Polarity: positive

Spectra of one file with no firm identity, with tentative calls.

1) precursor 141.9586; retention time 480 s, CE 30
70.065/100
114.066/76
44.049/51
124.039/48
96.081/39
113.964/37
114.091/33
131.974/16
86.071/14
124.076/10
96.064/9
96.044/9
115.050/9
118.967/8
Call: Losses from the precursor: CO to 113.964.

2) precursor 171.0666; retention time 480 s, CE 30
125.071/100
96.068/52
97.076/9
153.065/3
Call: By mass alone: 97.076 C5H9N2+.

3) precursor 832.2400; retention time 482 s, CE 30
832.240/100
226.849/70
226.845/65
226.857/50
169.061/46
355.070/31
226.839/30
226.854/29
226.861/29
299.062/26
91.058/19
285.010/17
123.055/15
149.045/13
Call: By mass alone: 169.061 C7H9N2O3+, 123.055 C6H7N2O+.
